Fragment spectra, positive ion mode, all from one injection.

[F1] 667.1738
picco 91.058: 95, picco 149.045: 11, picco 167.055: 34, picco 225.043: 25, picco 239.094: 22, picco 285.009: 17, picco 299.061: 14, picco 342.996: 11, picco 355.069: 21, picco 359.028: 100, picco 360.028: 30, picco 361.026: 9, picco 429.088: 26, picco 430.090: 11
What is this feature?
Likely siloxane background ion. Retention 7.1 min.

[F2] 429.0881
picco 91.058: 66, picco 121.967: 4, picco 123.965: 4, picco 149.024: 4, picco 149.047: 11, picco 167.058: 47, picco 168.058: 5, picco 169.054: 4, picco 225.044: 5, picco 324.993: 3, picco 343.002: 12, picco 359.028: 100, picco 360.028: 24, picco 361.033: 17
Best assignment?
Likely siloxane background ion. Retention 7.1 min.

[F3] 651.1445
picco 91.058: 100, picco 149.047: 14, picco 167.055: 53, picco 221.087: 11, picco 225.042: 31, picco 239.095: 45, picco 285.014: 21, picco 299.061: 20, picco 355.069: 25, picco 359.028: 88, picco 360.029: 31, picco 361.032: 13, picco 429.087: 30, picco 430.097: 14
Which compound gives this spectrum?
Likely siloxane background ion. Retention 7.1 min.

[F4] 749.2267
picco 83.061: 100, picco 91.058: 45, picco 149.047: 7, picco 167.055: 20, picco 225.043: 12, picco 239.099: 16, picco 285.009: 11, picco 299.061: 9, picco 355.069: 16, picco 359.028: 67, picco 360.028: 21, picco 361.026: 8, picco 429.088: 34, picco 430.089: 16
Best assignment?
Likely siloxane background ion. Retention 7.1 min.

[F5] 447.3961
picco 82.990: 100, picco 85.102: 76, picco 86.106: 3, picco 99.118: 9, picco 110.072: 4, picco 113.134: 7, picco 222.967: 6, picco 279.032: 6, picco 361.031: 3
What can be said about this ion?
Fragments with one fitting formula: 85.102 C6H13+. Ranked ion formulas (unconfirmed): C26H56O3P+ (score 0.19, explains 49%). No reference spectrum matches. Retention 7.1 min.

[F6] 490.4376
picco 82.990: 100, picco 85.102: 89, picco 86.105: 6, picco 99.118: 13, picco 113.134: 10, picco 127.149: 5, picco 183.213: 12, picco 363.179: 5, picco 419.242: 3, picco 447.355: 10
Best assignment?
Fragments with one fitting formula: 85.102 C6H13+. Ranked ion formulas (unconfirmed): C28H61NO3P+ (score 0.17, explains 42%). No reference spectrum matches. Retention 7.1 min.

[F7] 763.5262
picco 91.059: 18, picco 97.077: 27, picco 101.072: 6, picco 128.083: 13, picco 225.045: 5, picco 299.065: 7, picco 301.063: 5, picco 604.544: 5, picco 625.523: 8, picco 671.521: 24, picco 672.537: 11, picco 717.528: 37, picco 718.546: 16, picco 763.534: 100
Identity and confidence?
Fragments with one fitting formula: 101.072 C4H9N2O+. Formula: undetermined. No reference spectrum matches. Retention 7.1 min.

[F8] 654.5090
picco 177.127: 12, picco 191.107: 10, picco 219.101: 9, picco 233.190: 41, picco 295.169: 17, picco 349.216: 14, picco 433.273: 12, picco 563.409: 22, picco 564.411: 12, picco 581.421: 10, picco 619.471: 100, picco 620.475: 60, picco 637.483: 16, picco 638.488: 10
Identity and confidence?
Neutral losses: NH3 to 637.483, H2O + NH3 to 619.471. Formula: undetermined. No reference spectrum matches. Retention 7.2 min.

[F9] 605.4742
picco 81.071: 8 "C6H9+", picco 83.087: 10 "C6H11+", picco 85.077: 13, picco 95.086: 7 "C7H11+", picco 97.102: 10 "C7H13+", picco 110.073: 4, picco 111.118: 4, picco 123.119: 3, picco 303.233: 10 "C20H31O2+", picco 448.790: 3, picco 537.492: 4, picco 559.468: 25 "C34H64NaO4+ (loss of CH2O2)", picco 560.485: 14, picco 605.474: 100 "precursor"
Identity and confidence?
Best ion formula, uncertain: C35H66NaO6+. Retention 7.2 min.

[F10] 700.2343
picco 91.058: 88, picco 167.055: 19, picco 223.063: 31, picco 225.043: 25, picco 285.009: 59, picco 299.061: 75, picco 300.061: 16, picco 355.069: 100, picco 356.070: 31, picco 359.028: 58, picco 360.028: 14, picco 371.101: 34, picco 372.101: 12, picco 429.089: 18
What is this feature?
Likely siloxane background ion. Retention 7.3 min.

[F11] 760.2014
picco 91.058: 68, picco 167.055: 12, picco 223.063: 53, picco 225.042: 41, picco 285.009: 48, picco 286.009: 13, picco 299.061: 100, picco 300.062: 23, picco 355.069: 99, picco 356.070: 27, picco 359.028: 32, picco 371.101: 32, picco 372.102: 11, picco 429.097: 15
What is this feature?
Likely siloxane background ion. Retention 7.3 min.

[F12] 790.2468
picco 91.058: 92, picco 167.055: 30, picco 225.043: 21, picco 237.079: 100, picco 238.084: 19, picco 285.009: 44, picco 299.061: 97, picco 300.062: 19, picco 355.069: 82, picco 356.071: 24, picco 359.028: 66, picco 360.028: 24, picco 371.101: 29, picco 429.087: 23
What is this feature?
Likely siloxane background ion. Retention 7.3 min.

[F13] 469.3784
picco 83.087: 2 "C6H11+", picco 87.093: 2, picco 90.978: 3, picco 95.087: 3 "C7H11+", picco 104.972: 2 "H3NaO3P+", picco 106.899: 2, picco 109.102: 2 "C8H13+", picco 149.024: 2, picco 287.175: 21 "C13H29NaO3P+", picco 451.458: 7, picco 452.460: 7, picco 453.471: 2, picco 469.378: 100 "precursor"
Which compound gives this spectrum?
[M+Na]+ of C26H55O3P; a weak lead is ditridecyl hydrogen phosphite, CCCCCCCCCCCCCOP(O)OCCCCCCCCCCCCC or something close to it. Retention 7.5 min.
Structure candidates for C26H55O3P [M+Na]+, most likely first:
ditridecyl hydrogen phosphite, CCCCCCCCCCCCCOP(O)OCCCCCCCCCCCCC 51%
none of these 49%

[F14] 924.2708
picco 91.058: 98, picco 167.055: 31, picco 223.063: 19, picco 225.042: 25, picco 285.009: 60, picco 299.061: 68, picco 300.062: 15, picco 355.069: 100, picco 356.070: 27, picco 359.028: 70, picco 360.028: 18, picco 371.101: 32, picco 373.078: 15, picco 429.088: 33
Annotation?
Likely siloxane background ion. Retention 7.6 min.

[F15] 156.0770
picco 85.077: 4 "C4H9N2+ (loss of C2HNO2)", picco 87.056: 8 "C3H7N2O+ (loss of C3H3NO)", picco 97.076: 10 "C5H9N2+ (loss of CHNO2)", picco 98.097: 8, picco 109.076: 5, picco 110.072: 100 "C5H8N3+ (loss of CH2O2)", picco 111.076: 7, picco 111.092: 9, picco 112.088: 5, picco 113.108: 4, picco 114.103: 12, picco 138.104: 7, picco 139.125: 5, picco 140.120: 4
Best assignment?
[M+H]+ of C6H9N3O2; best candidate, uncertain: histidine, NC(Cc1c[nH]cn1)C(=O)O. Retention 7.7 min.
Structure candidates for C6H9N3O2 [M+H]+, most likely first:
histidine, NC(Cc1c[nH]cn1)C(=O)O 54%
none of these 46%

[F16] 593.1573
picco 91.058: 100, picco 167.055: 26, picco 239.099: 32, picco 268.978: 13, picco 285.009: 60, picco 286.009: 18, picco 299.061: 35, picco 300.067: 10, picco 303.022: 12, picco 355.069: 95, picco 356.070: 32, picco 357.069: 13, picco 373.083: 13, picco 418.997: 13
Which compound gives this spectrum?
Likely siloxane background ion. Retention 7.7 min.

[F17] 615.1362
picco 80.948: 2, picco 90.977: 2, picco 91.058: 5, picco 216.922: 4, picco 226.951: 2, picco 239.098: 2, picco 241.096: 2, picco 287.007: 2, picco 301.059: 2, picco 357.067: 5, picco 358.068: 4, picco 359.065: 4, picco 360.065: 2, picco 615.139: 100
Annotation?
Formula: undetermined. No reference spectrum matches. Retention 7.7 min.

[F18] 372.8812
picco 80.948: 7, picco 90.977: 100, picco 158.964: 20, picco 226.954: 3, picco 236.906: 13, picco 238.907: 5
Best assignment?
Likely inorganic or metal-containing ion. Retention 7.8 min.

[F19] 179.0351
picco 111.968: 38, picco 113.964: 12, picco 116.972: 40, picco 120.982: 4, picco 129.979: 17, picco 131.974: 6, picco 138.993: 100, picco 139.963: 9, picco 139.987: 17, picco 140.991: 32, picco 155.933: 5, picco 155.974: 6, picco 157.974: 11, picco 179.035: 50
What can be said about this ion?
Likely inorganic or metal-containing ion. Retention 7.8 min.

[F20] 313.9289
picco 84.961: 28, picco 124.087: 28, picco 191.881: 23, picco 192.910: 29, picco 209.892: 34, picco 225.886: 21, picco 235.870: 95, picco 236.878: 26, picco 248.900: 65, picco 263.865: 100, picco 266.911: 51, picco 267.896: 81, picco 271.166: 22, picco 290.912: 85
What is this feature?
Likely inorganic or metal-containing ion. Retention 7.8 min.

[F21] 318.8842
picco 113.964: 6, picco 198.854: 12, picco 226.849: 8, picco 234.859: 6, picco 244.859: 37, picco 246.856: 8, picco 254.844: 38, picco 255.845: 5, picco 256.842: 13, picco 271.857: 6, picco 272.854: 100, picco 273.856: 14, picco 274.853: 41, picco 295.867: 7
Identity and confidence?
Likely inorganic or metal-containing ion. Retention 7.8 min.

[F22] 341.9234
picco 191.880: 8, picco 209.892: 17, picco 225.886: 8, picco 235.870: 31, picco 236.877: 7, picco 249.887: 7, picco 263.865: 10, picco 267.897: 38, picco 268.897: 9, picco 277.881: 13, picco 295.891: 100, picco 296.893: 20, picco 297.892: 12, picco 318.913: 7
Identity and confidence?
Likely inorganic or metal-containing ion. Retention 7.8 min.

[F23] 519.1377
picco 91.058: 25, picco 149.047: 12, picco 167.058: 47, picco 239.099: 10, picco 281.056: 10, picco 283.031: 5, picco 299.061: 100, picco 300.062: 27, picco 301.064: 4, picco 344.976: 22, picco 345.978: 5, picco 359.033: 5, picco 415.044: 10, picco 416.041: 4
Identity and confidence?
Likely siloxane background ion. Retention 8.1 min.

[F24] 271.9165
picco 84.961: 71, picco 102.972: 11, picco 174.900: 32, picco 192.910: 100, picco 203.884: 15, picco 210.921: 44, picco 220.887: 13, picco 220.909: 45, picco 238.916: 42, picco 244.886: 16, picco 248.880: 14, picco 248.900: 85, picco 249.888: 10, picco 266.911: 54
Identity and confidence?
Likely inorganic or metal-containing ion. Retention 8.3 min.

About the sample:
MS platform: Q Exactive
This injection: run type: blank
Study: MS Human Habitat Group 4
